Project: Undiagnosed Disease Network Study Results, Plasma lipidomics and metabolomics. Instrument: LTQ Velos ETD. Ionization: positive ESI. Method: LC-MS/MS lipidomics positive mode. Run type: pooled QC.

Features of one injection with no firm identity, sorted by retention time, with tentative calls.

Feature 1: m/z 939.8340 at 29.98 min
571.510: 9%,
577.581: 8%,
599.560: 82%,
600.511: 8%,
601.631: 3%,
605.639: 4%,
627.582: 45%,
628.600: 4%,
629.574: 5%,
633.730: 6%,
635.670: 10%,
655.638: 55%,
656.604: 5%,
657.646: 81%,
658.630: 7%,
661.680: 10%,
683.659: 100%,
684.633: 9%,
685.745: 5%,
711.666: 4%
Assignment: Ion formula C61H111O6+; adduct and structure open. This scan alone may not settle the call.

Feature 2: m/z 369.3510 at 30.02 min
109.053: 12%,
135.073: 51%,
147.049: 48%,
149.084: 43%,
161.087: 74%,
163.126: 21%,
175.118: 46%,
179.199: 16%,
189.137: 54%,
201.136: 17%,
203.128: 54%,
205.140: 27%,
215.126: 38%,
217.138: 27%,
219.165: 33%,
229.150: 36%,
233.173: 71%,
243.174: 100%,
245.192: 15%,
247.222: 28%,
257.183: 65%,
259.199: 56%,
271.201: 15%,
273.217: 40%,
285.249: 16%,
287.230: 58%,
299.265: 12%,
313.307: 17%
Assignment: Ion formula C27H45+; adduct and structure open. This scan alone may not settle the call. Much of the strong signal is not assigned to this ion.

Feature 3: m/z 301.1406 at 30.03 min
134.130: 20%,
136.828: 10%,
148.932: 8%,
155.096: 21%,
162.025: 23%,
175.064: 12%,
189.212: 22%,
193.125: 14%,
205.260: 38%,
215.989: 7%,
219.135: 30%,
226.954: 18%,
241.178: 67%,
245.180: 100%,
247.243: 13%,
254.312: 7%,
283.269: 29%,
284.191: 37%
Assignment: Ion formula probably C16H22NaO4+. This scan alone may not settle the call. Much of the strong signal is not assigned to this ion.

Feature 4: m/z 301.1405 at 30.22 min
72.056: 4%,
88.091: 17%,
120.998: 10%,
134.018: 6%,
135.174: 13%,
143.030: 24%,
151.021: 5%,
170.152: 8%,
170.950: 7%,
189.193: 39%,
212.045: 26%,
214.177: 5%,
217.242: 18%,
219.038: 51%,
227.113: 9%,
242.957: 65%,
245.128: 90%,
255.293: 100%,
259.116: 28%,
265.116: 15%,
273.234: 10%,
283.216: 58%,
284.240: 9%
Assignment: Ion formula probably C16H22NaO4+. This scan alone may not settle the call. Much of the strong signal is not assigned to this ion.

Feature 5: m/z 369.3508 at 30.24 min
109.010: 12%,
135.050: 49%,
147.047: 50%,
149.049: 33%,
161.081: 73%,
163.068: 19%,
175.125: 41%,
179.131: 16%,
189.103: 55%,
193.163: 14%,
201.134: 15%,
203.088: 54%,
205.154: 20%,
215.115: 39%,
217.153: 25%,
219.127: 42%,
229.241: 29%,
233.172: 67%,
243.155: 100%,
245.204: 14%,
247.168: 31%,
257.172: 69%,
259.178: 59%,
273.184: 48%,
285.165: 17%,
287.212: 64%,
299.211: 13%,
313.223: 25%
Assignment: Ion formula C27H45+; adduct and structure open. This scan alone may not settle the call. Much of the strong signal is not assigned to this ion.

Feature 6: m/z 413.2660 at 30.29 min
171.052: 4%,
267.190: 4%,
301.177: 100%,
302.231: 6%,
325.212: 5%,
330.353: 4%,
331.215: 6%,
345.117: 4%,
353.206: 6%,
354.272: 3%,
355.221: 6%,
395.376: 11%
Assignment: Ion formula probably C24H38NaO4+. Class: Phenol esters. This scan alone may not settle the call. (p = 0.70).
Peaks: 301.177: C17H26NaO3+ | 325.212: C20H30NaO2+

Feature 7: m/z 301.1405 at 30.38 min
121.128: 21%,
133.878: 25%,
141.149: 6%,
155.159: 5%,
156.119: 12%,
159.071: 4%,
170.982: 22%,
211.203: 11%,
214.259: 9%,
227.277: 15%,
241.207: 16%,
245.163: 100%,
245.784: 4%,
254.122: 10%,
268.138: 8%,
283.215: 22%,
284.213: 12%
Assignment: Ion formula probably C16H22NaO4+. This scan alone may not settle the call.

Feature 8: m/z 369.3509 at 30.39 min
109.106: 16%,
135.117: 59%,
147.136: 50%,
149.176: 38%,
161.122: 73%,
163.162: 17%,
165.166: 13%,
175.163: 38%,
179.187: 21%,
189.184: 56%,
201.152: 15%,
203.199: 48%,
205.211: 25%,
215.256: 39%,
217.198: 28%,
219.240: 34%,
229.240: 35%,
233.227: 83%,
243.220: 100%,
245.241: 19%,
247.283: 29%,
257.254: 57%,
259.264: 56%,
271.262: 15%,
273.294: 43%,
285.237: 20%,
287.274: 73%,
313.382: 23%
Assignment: Ion formula C27H45+; adduct and structure open. This scan alone may not settle the call. Much of the strong signal is not assigned to this ion.

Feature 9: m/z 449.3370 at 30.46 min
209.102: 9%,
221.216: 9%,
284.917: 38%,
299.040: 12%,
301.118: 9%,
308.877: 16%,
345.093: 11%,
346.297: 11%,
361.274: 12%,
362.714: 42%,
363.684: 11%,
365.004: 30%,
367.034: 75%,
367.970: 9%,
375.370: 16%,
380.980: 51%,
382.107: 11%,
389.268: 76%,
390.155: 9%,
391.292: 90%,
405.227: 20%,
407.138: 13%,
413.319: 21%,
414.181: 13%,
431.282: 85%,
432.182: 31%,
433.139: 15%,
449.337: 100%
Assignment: Ion formula probably C26H45N2O4+. This scan alone may not settle the call. Much of the strong signal is not assigned to this ion.

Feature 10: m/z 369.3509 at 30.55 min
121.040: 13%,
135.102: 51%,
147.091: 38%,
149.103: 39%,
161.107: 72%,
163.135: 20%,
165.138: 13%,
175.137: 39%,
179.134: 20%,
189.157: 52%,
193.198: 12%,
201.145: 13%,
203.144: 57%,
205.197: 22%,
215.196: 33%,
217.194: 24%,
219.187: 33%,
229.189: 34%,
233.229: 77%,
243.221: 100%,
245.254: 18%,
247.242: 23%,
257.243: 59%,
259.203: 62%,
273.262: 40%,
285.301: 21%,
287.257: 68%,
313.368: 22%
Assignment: Ion formula probably C27H45+. This scan alone may not settle the call. Much of the strong signal is not assigned to this ion.

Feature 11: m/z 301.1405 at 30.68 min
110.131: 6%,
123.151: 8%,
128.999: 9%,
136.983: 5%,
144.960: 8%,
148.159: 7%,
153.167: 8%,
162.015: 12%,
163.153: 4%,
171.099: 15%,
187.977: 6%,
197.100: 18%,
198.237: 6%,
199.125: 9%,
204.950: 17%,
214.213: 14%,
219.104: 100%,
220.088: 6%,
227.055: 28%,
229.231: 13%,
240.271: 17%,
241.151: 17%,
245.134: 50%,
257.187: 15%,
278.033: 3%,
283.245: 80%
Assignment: Ion formula probably C16H22NaO4+. This scan alone may not settle the call. Much of the strong signal is not assigned to this ion.

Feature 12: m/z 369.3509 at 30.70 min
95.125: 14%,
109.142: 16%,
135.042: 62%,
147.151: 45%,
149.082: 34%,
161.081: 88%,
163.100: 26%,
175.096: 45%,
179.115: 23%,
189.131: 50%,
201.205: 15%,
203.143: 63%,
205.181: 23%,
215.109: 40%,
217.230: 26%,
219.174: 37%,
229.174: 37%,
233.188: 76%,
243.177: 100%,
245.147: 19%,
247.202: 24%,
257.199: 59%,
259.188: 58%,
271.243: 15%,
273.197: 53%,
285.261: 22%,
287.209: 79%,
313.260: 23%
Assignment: Ion formula C27H45+; adduct and structure open. This scan alone may not settle the call. Much of the strong signal is not assigned to this ion.

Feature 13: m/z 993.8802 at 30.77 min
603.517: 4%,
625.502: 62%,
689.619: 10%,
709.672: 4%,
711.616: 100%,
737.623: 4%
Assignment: Ion formula C63H118NaO6+; adduct and structure open. This scan alone may not settle the call.

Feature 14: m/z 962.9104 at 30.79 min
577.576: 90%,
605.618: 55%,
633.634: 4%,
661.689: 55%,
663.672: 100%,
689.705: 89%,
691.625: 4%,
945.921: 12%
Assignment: Ion formula probably C61H120NO6+. This scan alone may not settle the call.

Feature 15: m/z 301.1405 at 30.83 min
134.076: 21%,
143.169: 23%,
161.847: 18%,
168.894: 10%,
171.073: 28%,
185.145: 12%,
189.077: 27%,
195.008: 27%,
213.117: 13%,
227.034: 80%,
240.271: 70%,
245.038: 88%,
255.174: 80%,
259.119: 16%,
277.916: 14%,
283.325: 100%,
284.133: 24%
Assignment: Ion formula probably C16H22NaO4+. This scan alone may not settle the call.

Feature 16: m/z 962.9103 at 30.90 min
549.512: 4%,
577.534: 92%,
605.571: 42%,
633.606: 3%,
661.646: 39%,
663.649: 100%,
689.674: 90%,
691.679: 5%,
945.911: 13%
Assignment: Ion formula probably C61H120NO6+. This scan alone may not settle the call.

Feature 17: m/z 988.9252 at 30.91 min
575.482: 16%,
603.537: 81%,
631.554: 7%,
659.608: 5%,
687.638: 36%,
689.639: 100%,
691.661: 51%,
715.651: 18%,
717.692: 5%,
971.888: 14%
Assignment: Ion formula C63H122NO6+; adduct and structure open. This scan alone may not settle the call.

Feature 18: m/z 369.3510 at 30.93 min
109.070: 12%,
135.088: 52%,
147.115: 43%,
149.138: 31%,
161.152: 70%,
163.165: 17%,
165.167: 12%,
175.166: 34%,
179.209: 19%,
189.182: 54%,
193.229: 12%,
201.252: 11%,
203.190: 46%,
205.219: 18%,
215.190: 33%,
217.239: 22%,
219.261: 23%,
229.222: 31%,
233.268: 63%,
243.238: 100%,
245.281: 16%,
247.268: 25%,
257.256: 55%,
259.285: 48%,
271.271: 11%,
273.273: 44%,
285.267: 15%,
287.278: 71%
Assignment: Ion formula C27H45+; adduct and structure open. This scan alone may not settle the call. Much of the strong signal is not assigned to this ion.

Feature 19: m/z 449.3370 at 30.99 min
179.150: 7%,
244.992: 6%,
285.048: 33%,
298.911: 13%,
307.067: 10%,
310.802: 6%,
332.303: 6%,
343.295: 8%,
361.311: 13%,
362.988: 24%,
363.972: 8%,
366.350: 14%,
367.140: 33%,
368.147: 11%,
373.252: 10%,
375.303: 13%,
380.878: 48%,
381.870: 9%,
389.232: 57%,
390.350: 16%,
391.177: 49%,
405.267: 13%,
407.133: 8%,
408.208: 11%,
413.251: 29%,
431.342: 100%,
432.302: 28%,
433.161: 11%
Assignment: Ion formula probably C26H45N2O4+. This scan alone may not settle the call. Much of the strong signal is not assigned to this ion.
